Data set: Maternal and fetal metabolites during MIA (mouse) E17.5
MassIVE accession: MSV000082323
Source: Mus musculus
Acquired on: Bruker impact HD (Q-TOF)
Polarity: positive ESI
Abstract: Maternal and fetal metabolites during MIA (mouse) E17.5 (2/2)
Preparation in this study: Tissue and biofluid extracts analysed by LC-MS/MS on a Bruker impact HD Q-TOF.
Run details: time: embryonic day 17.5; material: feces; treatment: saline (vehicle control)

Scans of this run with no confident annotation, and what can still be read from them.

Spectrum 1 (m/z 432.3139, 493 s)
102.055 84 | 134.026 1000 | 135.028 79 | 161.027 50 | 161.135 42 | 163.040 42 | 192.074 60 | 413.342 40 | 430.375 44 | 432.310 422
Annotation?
Low-mass fragments fit 102.055 C4H8NO2+. Ranked ion formulas (unconfirmed): C23H46NO4S+ (score 0.48, explains 52%).

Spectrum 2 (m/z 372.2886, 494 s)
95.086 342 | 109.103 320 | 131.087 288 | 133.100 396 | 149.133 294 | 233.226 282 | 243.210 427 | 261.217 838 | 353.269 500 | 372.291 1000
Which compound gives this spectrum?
Low-mass fragments fit 149.133 C11H17+, 133.100 C10H13+, 95.086 C7H11+.

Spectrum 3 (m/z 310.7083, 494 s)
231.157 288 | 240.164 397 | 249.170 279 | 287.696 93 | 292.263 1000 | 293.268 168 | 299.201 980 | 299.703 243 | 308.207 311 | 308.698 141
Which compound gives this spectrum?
No annotation.

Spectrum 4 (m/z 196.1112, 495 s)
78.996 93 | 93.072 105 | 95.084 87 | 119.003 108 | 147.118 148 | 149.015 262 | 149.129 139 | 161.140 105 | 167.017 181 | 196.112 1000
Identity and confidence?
Unassigned.

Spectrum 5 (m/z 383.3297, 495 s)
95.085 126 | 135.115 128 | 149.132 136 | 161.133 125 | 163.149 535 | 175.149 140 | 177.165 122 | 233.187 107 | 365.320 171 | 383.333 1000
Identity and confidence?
Losses from the precursor: H2O to 365.320. Low-mass fragments fit 149.132 C11H17+, 95.085 C7H11+.

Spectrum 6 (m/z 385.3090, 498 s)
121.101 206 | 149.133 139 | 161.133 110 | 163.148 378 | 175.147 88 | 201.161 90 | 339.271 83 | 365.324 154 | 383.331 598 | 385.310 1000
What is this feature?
The ion is C26H41O2+.

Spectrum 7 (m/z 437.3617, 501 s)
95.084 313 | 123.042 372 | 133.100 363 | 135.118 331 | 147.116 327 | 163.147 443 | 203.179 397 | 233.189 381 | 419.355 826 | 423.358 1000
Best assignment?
Best ion formula, uncertain: C27H49O4+.

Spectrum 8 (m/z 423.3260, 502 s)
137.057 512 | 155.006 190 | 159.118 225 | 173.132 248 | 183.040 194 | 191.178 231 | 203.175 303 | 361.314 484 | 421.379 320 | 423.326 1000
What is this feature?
Best ion formula, uncertain: C29H43O2+. Some main peaks are unassigned, so the spectrum may be mixed.

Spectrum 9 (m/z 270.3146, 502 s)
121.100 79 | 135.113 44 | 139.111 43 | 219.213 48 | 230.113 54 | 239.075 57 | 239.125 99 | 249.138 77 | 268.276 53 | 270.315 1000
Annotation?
Best ion formula, uncertain: C18H40N+.

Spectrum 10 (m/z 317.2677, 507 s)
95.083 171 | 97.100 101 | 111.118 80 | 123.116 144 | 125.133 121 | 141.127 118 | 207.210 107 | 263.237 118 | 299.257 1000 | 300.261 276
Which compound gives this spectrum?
Tentatively the lipid MG 15:0 (C18H36O4, [M+H]+). Confidence 0.58.
Peak formulas, by exact mass: 97.100 C7H13+; 123.116 C9H15+; 141.127 C9H17O+; 207.210 C15H27+; 263.237 C18H31O+; 299.257 C18H35O3+

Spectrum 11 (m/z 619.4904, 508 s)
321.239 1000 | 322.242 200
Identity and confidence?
Best ion formula, uncertain: C36H68NaO6+. Confidence 0.82.

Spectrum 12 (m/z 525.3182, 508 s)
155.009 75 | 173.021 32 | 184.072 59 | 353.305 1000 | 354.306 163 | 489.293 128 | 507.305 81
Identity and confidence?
Tentatively the lipid LPG 19:1 (C25H49O9P, [M+H]+). Confidence 0.59.
Peak formulas, by exact mass: 155.009 C3H8O5P+; 353.305 C22H41O3+; 489.293 C25H46O7P+; 507.305 C25H48O8P+

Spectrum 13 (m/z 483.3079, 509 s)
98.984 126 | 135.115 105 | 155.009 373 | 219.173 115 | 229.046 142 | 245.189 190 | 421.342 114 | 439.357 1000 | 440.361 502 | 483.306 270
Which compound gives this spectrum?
Best ion formula, uncertain: C23H48O8P+. Some main peaks are unassigned, so the spectrum may be mixed.

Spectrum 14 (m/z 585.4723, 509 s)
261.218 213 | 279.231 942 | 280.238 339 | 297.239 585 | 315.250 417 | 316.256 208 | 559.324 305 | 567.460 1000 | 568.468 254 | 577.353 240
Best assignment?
Losses from the precursor: H2O to 567.460.

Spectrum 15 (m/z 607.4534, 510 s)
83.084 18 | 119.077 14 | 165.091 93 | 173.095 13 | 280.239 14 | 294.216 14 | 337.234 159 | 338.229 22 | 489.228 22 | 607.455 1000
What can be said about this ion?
Best ion formula, uncertain: C36H63O7+. This scan alone may not settle the call. Confidence 0.79.
Peak formulas, by exact mass: 83.084 C6H11+; 165.091 C10H13O2+; 173.095 C12H13O+; 337.234 C20H33O4+; 607.455 C36H63O7+ (precursor)
Chance of each structure for C36H62O7 [M+H]+: Cc1c(C)c2c(c(C)c1OC(=O)OCCC(CO)(CO)CO)CCC(C)(CCCC(C)CCCC(C)CCCC(C)C)O2 0.10; not listed 0.90
